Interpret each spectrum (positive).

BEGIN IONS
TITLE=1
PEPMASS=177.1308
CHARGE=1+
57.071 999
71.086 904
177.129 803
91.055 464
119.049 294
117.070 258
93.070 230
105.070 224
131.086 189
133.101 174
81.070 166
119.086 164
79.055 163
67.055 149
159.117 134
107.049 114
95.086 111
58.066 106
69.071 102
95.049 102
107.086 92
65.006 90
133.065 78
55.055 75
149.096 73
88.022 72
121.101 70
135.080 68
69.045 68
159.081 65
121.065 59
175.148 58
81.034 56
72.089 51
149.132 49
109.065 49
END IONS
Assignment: Low-mass fragments fit 71.086 C5H11+, 57.071 C4H9+. No formula scored well. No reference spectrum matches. It comes off at 156 s.

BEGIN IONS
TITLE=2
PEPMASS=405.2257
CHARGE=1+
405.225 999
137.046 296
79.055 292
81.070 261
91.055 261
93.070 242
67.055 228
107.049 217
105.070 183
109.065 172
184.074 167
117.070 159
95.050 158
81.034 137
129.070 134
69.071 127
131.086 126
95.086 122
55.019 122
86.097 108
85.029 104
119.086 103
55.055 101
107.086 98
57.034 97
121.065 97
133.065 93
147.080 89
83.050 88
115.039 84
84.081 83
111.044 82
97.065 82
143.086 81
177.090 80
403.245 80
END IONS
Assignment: Low-mass fragments fit 143.086 C11H11+, 131.086 C10H11+, 129.070 C10H9+, 119.086 C9H11+, 117.070 C9H9+, 115.039 C5H7O3+, 107.086 C8H11+, 107.049 C7H7O+, 105.070 C8H9+, 97.065 C6H9O+, 95.086 C7H11+, 95.050 C6H7O+, 93.070 C7H9+, 91.055 C7H7+, 86.097 C5H12N+, 85.029 C4H5O2+, 84.081 C5H10N+, 83.050 C5H7O+, 81.070 C6H9+, 81.034 C5H5O+, 79.055 C6H7+, 69.071 C5H9+, 67.055 C5H7+, 57.034 C3H5O+, 55.055 C4H7+, 55.019 C3H3O+. Commonly read as 91.055 (benzyl or tropylium), 84.081 (lysine or pipecolate immonium), though other structures fit. No formula scored well. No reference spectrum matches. It comes off at 156 s.

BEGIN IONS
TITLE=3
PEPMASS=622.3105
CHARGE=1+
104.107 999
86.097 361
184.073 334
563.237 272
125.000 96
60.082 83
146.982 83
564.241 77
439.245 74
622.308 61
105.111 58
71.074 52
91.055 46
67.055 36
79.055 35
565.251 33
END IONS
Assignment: A weak lead: PC 22:5;O, C30H50NO9P, [M+Na]+. It comes off at 156 s.
Assigned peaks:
60.082 = C3H10N+
86.097 = C5H12N+
91.055 = C7H7+
104.107 = C5H14NO+
146.982 = C2H5NaO4P+
563.237 = C27H41NaO9P+ (loss of C3H9N)
622.308 = precursor

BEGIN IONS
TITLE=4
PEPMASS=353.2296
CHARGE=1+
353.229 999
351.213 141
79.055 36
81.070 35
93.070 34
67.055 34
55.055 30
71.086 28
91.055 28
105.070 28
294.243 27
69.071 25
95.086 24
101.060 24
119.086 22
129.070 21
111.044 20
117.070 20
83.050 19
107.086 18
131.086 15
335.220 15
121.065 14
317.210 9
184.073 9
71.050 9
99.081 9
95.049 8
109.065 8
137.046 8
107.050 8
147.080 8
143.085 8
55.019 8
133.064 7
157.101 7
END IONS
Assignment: The ion is C18H34NaO5+. It comes off at 157 s.
Assigned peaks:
55.019 = C3H3O+
55.055 = C4H7+
67.055 = C5H7+
69.071 = C5H9+
71.050 = C4H7O+
71.086 = C5H11+
79.055 = C6H7+
81.070 = C6H9+
83.050 = C5H7O+
91.055 = C7H7+
93.070 = C7H9+
95.049 = C6H7O+
95.086 = C7H11+
99.081 = C6H11O+
101.060 = C5H9O2+
105.070 = C8H9+
107.050 = C7H7O+
107.086 = C8H11+
109.065 = C7H9O+
111.044 = C6H7O2+
117.070 = C9H9+
119.086 = C9H11+
121.065 = C8H9O+
129.070 = C10H9+
131.086 = C10H11+
133.064 = C9H9O+
143.085 = C11H11+
147.080 = C10H11O+
157.101 = C12H13+
335.220 = C18H32NaO4+ (loss of H2O)
353.229 = precursor

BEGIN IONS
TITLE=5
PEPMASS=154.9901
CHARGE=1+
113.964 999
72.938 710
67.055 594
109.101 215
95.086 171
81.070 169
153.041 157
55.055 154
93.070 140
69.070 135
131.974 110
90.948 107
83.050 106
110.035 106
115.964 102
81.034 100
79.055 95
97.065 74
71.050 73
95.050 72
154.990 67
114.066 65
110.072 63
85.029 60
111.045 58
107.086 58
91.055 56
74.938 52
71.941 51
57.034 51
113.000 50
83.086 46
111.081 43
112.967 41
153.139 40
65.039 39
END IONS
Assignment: Reads as iron adduct ion (FeC4H7N2O+). It comes off at 157 s.

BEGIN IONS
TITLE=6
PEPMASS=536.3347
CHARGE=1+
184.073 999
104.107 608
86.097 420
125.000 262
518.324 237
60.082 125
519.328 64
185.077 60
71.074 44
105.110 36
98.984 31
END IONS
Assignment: Ion C26H51NO8P+, likely [M+H]+ of C26H50NO8P; structure open. It comes off at 157 s.
Assigned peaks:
60.082 = C3H10N+
86.097 = C5H12N+
104.107 = C5H14NO+
125.000 = C2H6O4P+
184.073 = C5H15NO4P+
518.324 = C26H49NO7P+ (loss of H2O)

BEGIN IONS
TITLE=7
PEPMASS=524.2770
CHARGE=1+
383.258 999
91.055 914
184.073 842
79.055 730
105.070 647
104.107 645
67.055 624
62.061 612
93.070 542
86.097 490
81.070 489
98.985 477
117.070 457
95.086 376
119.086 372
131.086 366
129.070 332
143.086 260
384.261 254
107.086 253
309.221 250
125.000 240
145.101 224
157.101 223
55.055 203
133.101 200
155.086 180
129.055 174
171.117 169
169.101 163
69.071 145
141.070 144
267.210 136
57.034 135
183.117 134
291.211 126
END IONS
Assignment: Ranked ion formulas (unconfirmed): C27H43NO7P+ 0.55. If right, neutral C27H42NO7P, [M+H]+. Assuming C27H43NO7P+: assigned ions: 291.211 C22H27+, 184.073 C5H15NO4P+, 183.117 C14H15+, 171.117 C13H15+, 169.101 C13H13+, 157.101 C12H13+, 155.086 C12H11+, 145.101 C11H13+, 143.086 C11H11+, 141.070 C11H9+, 133.101 C10H13+, 131.086 C10H11+, 129.070 C10H9+, 129.055 C6H9O3+, 125.000 C2H6O4P+, 119.086 C9H11+, 117.070 C9H9+, 107.086 C8H11+, 105.070 C8H9+, 104.107 C5H14NO+, 98.985 H4O4P+, 95.086 C7H11+, 93.070 C7H9+, 91.055 C7H7+, 86.097 C5H12N+, 81.070 C6H9+, 79.055 C6H7+, 69.071 C5H9+, 67.055 C5H7+, 62.061 C2H8NO+, 57.034 C3H5O+, 55.055 C4H7+. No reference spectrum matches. It comes off at 157 s.

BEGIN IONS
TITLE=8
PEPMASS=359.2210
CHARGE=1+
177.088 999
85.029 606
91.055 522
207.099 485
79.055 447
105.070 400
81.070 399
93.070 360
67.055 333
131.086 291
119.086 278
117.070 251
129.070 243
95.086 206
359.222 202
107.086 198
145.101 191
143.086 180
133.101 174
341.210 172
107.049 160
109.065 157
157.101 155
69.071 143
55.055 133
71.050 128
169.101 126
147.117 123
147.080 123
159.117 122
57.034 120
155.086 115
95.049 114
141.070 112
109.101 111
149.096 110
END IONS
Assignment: The ion is C22H31O4+. It comes off at 158 s.
Assigned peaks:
55.055 = C4H7+
57.034 = C3H5O+
67.055 = C5H7+
69.071 = C5H9+
71.050 = C4H7O+
79.055 = C6H7+
81.070 = C6H9+
85.029 = C4H5O2+
91.055 = C7H7+
93.070 = C7H9+
95.049 = C6H7O+
95.086 = C7H11+
105.070 = C8H9+
107.049 = C7H7O+
107.086 = C8H11+
109.065 = C7H9O+
109.101 = C8H13+
117.070 = C9H9+
119.086 = C9H11+
129.070 = C10H9+
131.086 = C10H11+
133.101 = C10H13+
141.070 = C11H9+
143.086 = C11H11+
145.101 = C11H13+
147.080 = C10H11O+
147.117 = C11H15+
149.096 = C10H13O+
155.086 = C12H11+
157.101 = C12H13+
159.117 = C12H15+
169.101 = C13H13+
341.210 = C22H29O3+ (loss of H2O)
359.222 = precursor

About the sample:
Source: Mus musculus
Mass spectrometer: Q Exactive
Extract: methanol-water (1:1)
Method: C8 column, positive mode, Q Exactive
Material: heart slices
Latitude and longitude as deposited: 35.19 N, 97.44 W
Project: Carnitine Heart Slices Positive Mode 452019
